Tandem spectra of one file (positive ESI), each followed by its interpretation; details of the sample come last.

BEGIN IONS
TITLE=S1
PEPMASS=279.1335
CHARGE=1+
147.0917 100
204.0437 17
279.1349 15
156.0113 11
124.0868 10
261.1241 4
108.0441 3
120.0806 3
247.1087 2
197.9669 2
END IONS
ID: [M+H]+ of C14H18N2O4, probably alpha-ribazole, Cc1cc2ncn(C3OC(CO)C(O)C3O)c2cc1C. Likely class: Nucleoside and nucleotide analogues. RT 3.3 min.
Chance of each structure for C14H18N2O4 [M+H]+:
alpha-ribazole, Cc1cc2ncn(C3OC(CO)C(O)C3O)c2cc1C, p=75%
other, p=25%
Annotated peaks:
279.1349 = C14H19N2O4+ (precursor)
147.0917 = C9H11N2+ (*n1cnc2cc(C)c(C)cc21)

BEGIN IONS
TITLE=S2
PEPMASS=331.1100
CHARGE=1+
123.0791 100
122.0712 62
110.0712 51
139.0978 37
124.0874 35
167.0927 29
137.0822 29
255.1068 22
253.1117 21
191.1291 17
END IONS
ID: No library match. Formula: undetermined. Fragments with one fitting formula: 124.0874 C6H10N3+, 122.0712 C6H8N3+, 110.0712 C5H8N3+. Possible markers: 110.0712 (histidine immonium). RT 3.4 min.

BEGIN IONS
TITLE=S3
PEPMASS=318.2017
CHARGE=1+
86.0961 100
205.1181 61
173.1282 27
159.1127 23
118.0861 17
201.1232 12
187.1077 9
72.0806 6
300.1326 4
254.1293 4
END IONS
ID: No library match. Ranked ion formulas (unconfirmed): C14H28N3O5+ (score 0.09, explains 78%). Fragments with one fitting formula: 173.1282 C8H17N2O2+, 159.1127 C7H15N2O2+, 118.0861 C5H12NO2+, 86.0961 C5H12N+, 72.0806 C4H10N+. Possible markers: 86.0961 (leucine or isoleucine immonium). RT 3.5 min.

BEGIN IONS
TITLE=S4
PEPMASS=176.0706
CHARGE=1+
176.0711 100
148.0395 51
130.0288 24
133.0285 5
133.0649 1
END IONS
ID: [M+H]+ of C10H9NO2; best candidate, uncertain: 2-ethylisoindole-1,3-dione, CCN1C(=O)c2ccccc2C1=O. RT 3.7 min.
Chance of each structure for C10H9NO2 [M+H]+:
2-ethylisoindole-1,3-dione, CCN1C(=O)c2ccccc2C1=O, p=57%
other, p=43%
Annotated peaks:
176.0711 = C10H10NO2+ (precursor)
148.0395 = C8H6NO2+
133.0285 = C8H5O2+

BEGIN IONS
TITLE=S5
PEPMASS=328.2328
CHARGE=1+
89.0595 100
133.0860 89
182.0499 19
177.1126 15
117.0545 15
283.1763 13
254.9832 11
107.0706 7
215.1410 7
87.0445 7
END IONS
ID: Ion C14H34NO7+, likely [M+NH4]+ of C14H30O7; structure open. RT 3.7 min.
Chance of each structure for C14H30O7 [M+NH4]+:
CCOCCOCCOCCOCCOCCOCCO, p=14%
CCC(O)COCCOCCOCCOCCOCCO, p=4%
other, p=82%
Annotated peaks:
177.1126 = C8H17O4+
133.0860 = C6H13O3+
117.0545 = C5H9O3+
107.0706 = C4H11O3+
89.0595 = C4H9O2+
87.0445 = C4H7O2+

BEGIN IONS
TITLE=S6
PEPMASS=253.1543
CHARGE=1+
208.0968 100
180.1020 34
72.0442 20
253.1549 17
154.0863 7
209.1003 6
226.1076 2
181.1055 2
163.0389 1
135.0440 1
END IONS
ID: Ion C13H21N2O3+, likely [M+H]+ of C13H20N2O3; structure open. RT 3.9 min.
Chance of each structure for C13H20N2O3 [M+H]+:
COc1ccc(OC(=O)N(C)C)c(CN(C)C)c1, p=6%
COc1ccc(CN(C)C)c(OC(=O)N(C)C)c1, p=4%
other, p=90%
Annotated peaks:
253.1549 = C13H21N2O3+ (precursor)
208.0968 = C11H14NO3+
180.1020 = C10H14NO2+
154.0863 = C8H12NO2+
72.0442 = C3H6NO+

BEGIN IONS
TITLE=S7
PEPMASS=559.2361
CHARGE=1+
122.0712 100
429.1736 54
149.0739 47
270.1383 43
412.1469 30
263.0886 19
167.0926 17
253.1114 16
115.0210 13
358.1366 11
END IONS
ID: Ion C23H39N6O6S2+, likely [M+H]+ of C23H38N6O6S2; structure open. RT 4.0 min.
Chance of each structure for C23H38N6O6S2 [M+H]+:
CC(=C(CCO)SSCCNC(=O)CCNC(=O)C(O)C(C)(C)CO)N(C=O)Cc1cnc(C)nc1N (in silico), p=10%
other, p=90%
Annotated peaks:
429.1736 = C17H29N6O3S2+
412.1469 = C17H26N5O3S2+
358.1366 = C14H24N5O2S2+
270.1383 = C11H20N5OS+
167.0926 = C7H11N4O+
149.0739 = C5H13N2OS+
122.0712 = C6H8N3+
115.0210 = C5H7OS+

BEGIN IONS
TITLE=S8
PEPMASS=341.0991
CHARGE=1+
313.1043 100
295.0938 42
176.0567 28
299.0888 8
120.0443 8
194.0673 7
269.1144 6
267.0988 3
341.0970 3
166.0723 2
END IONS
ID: [M+H]+ of C15H12N6O4; best candidate, uncertain: Nc1nc2ncc(CN(C=O)c3ccc(C(=O)O)cc3)nc2c(=O)[nH]1. RT 4.0 min.
Chance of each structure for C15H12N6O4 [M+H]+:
Nc1nc2ncc(CN(C=O)c3ccc(C(=O)O)cc3)nc2c(=O)[nH]1, p=56%
Nc1nc2ncc(CNc3ccc(C(=O)C(=O)O)cc3)nc2c(=O)[nH]1, p=5%
other, p=39%
Annotated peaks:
341.0970 = C15H13N6O4+ (precursor)
313.1043 = C14H13N6O3+
299.0888 = C13H11N6O3+
295.0938 = C14H11N6O2+
269.1144 = C13H13N6O+
194.0673 = C7H8N5O2+
176.0567 = C7H6N5O+
120.0443 = C7H6NO+

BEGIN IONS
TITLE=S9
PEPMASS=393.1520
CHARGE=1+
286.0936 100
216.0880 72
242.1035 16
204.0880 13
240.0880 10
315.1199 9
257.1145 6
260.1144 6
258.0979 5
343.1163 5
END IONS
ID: Ion formula probably C16H21N6O6+. RT 4.1 min.
Chance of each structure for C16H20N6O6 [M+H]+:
COC(=O)NC(C(=O)OC)C(O)Cc1c(C)nc2n(C)c3nc[nH]c3c(=O)n12, p=25%
COC(Cc1c(C)nc2n(C)c3nc[nH]c3c(=O)n12)C(NC(=O)CO)C(=O)O (in silico), p=3%
other, p=72%
Annotated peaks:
315.1199 = C14H15N6O3+
286.0936 = C13H12N5O3+
260.1144 = C12H14N5O2+
257.1145 = C12H13N6O+
242.1035 = C12H12N5O+
240.0880 = C12H10N5O+
216.0880 = C10H10N5O+
204.0880 = C9H10N5O+

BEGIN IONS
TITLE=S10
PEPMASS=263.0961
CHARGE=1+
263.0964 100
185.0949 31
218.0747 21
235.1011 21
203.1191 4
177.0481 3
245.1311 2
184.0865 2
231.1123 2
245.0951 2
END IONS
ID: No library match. Ranked ion formulas (unconfirmed): C12H15N4OS+ (score 0.90, explains 56%). If C12H15N4OS+: fragment formulas: 235.1011 C11H15N4S+, 218.0747 C11H12N3S+, 184.0865 C11H10N3+, 177.0481 C9H9N2S+. Neutral losses: CO to 235.1011, CH3NO to 218.0747. RT 4.2 min.

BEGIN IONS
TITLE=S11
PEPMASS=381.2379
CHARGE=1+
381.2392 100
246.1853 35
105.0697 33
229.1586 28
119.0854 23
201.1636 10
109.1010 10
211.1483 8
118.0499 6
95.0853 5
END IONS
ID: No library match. Ranked ion formulas (unconfirmed): C20H33N2O5+ (score 0.38, explains 80%). Fragments with one fitting formula: 119.0854 C9H11+, 118.0499 C4H8NO3+, 109.1010 C8H13+, 105.0697 C8H9+, 95.0853 C7H11+. RT 4.2 min.

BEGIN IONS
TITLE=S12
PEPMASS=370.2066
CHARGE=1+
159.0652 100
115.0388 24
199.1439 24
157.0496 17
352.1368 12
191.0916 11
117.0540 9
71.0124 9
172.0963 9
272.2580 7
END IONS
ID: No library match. Ranked ion formulas (unconfirmed): C15H32NO9+ (score 0.49, explains 42%). Fragments with one fitting formula: 159.0652 C7H11O4+, 157.0496 C7H9O4+, 115.0388 C5H7O3+, 71.0124 C3H3O2+. RT 4.3 min.

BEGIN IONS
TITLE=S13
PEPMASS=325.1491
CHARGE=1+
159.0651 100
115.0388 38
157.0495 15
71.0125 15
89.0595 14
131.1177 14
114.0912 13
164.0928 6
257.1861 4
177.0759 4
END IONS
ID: Ion C13H25O9+, likely [M+H]+ of C13H24O9; structure open. RT 4.3 min.
Annotated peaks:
177.0759 = C7H13O5+
159.0651 = C7H11O4+
157.0495 = C7H9O4+
115.0388 = C5H7O3+
89.0595 = C4H9O2+
71.0125 = C3H3O2+

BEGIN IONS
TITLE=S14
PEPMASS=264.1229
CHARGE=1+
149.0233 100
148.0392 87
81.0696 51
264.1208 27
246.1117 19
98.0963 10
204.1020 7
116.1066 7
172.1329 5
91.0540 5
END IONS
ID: [M+H]+ of C14H17NO4; best candidate, uncertain: 2-[(4-hydroxycyclohexyl)carbamoyl]benzoic acid, O=C(O)c1ccccc1C(=O)NC1CCC(O)CC1. Likely class: Benzene and substituted derivatives. RT 4.4 min.
Chance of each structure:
2-[(4-hydroxycyclohexyl)carbamoyl]benzoic acid, O=C(O)c1ccccc1C(=O)NC1CCC(O)CC1 as [M+H]+, p=63%
Phthalofyne, C#CC(C)(CC)OC(=O)c1ccccc1C(=O)O as [M+NH4]+, p=4%
other, p=33%
Annotated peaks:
264.1208 = C14H18NO4+ (precursor)
246.1117 = C14H16NO3+
204.1020 = C12H14NO2+
149.0233 = C8H5O3+
148.0392 = C8H6NO2+
116.1066 = C6H14NO+
98.0963 = C6H12N+
91.0540 = C7H7+
81.0696 = C6H9+

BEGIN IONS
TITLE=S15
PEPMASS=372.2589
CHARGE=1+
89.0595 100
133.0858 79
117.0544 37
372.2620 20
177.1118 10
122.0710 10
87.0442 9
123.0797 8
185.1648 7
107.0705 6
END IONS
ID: Ion C16H38NO8+, likely [M+NH4]+ of C16H34O8; structure open. RT 4.5 min.
Annotated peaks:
372.2620 = C16H38NO8+ (precursor)
177.1118 = C8H17O4+
133.0858 = C6H13O3+
123.0797 = C8H11O+
117.0544 = C5H9O3+
107.0705 = C4H11O3+
89.0595 = C4H9O2+
87.0442 = C4H7O2+

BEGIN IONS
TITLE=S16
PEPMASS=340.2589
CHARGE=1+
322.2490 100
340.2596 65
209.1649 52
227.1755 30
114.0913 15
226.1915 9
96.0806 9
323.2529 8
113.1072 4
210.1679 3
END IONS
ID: [M+H]+ of C18H33N3O3, probably O=C1CCCCCNC(=O)CCCCCNC(=O)CCCCCN1. Likely class: Lactams. RT 4.5 min.
Chance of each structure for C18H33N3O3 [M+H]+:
O=C1CCCCCNC(=O)CCCCCNC(=O)CCCCCN1, p=75%
other, p=25%
Annotated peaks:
340.2596 = C18H34N3O3+ (precursor)
322.2490 = C18H32N3O2+
227.1755 = C12H23N2O2+
226.1915 = C12H24N3O+
209.1649 = C12H21N2O+
114.0913 = C6H12NO+
113.1072 = C6H13N2+
96.0806 = C6H10N+

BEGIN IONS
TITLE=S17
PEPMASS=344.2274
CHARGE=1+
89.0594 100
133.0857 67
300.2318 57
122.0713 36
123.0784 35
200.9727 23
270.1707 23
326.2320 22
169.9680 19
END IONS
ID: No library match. Formula: undetermined. Fragments with one fitting formula: 133.0857 C6H13O3+, 122.0713 C6H8N3+, 89.0594 C4H9O2+. Possible markers: 133.0857 (polyethylene glycol unit), 89.0594 (polyethylene glycol unit). RT 4.6 min.

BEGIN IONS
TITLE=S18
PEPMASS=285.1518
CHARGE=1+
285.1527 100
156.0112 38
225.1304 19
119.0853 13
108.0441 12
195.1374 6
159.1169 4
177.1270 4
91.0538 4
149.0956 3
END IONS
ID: Ion formula probably C15H25O3S+. A better scan would help confirm this. RT 4.6 min.

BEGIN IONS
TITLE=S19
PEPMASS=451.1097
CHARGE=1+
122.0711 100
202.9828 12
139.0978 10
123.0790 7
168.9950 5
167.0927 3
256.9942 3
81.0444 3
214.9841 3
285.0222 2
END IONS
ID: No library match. Formula: undetermined. Fragments with one fitting formula: 139.0978 C6H11N4+, 122.0711 C6H8N3+. RT 4.8 min.

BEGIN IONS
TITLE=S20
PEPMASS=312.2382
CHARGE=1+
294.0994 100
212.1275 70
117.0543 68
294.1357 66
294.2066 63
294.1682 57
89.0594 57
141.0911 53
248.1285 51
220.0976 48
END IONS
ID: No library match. Formula: undetermined. Fragments with one fitting formula: 89.0594 C4H9O2+. Possible markers: 89.0594 (polyethylene glycol unit). RT 5.0 min.

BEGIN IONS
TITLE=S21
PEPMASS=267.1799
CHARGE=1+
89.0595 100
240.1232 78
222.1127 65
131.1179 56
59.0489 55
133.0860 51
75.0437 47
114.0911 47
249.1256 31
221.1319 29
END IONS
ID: Ion C12H27O6+, likely [M+H]+ of C12H26O6; structure open. RT 5.0 min.

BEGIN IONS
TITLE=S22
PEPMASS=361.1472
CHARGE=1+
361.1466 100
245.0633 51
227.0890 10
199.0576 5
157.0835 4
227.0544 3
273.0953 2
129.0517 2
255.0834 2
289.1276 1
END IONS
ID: Ion C14H26NaO9+, likely [M+Na]+ of C14H26O9; structure open. RT 5.0 min.
Annotated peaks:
361.1466 = C14H26NaO9+ (precursor)
273.0953 = C10H18NaO7+
255.0834 = C10H16NaO6+
245.0633 = C8H14NaO7+
227.0890 = C9H16NaO5+
199.0576 = C7H12NaO5+
157.0835 = C6H14NaO3+
129.0517 = C4H10NaO3+

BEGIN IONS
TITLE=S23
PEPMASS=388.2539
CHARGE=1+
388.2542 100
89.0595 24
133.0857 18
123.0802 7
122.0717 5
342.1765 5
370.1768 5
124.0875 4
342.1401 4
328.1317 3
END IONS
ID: Likely Octaethylene glycol, OCCOCCOCCOCCOCCOCCOCCOCCO or a close isomer (C16H34O9, [M+NH4]+). RT 5.1 min.
Chance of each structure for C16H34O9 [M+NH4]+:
Octaethylene glycol, OCCOCCOCCOCCOCCOCCOCCOCCO, p=47%
other, p=53%
Annotated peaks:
388.2542 = C16H38NO9+ (precursor)
133.0857 = C6H13O3+
123.0802 = C8H11O+
122.0717 = C8H10O+•
89.0595 = C4H9O2+

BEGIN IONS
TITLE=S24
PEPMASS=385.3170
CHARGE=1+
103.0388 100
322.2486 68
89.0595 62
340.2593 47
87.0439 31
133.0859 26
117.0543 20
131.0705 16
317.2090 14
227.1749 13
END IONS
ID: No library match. Formula: undetermined. Neutral losses: C2H7N to 340.2593. Fragments with one fitting formula: 133.0859 C6H13O3+, 131.0705 C6H11O3+, 117.0543 C5H9O3+, 103.0388 C4H7O3+, 89.0595 C4H9O2+, 87.0439 C4H7O2+. Possible markers: 133.0859 (polyethylene glycol unit), 89.0595 (polyethylene glycol unit). RT 5.2 min.

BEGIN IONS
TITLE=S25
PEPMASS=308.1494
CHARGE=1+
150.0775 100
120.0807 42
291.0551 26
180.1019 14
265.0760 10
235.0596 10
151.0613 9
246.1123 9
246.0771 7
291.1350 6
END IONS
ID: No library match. Formula: undetermined. Fragments with one fitting formula: 151.0613 C6H7N4O+, 150.0775 C6H8N5+, 120.0807 C8H10N+. Possible markers: 120.0807 (phenylalanine immonium). RT 5.2 min.

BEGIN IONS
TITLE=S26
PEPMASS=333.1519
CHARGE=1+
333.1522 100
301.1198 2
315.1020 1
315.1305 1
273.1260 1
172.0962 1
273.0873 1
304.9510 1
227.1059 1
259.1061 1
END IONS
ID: Composition C13H26NaO8+; not identified further. Another ion of the same compound would help confirm this. RT 5.3 min.

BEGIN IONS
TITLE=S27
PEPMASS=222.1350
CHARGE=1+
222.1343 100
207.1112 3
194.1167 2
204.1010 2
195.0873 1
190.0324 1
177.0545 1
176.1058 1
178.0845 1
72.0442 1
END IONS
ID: Ion formula probably C10H16N5O+. A better scan would help confirm this. RT 5.3 min.
Annotated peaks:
222.1343 = C10H16N5O+ (precursor)
207.1112 = C9H13N5O+•
204.1010 = C10H12N4O+•
194.1167 = C9H14N4O+•
178.0845 = C8H10N4O+•
176.1058 = C9H12N4+•
72.0442 = C3H6NO+

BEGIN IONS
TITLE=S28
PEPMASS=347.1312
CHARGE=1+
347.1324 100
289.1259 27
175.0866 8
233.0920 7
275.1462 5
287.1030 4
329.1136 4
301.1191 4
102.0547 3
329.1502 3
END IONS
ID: Ion formula probably C13H24NaO9+. RT 5.4 min.

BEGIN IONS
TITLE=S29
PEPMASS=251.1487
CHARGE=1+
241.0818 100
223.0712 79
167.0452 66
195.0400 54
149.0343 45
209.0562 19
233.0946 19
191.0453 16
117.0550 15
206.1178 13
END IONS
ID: Ion formula probably C11H23O6+. The call may need more than this one scan. Some main peaks are unassigned, so the spectrum may be mixed. RT 5.5 min.

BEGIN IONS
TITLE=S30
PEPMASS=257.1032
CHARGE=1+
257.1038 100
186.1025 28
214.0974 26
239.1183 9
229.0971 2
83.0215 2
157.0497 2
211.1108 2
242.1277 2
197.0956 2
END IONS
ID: Ion formula probably C13H13N4O2+. A better scan would help confirm this. RT 5.6 min.
Chance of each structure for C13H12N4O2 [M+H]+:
Lumiflavin, Cc1cc2nc3c(O)nc(=O)nc-3n(C)c2cc1C, p=12%
1,7,8-trimethylbenzo[g]pteridine-2,4-dione, Cc1cc2nc3c(=O)[nH]c(=O)n(C)c3nc2cc1C, p=3%
other, p=85%
Annotated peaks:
257.1038 = C13H13N4O2+ (precursor)
214.0974 = C12H12N3O+
186.1025 = C11H12N3+

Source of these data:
Source given for the study: environmental samples
MS platform: Q Exactive
Preparation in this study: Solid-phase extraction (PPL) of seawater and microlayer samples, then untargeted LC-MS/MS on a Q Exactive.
Extract: solid-phase extraction (PPL)
Material: total organic matter
Setting: seaspray mesocosm
Dataset: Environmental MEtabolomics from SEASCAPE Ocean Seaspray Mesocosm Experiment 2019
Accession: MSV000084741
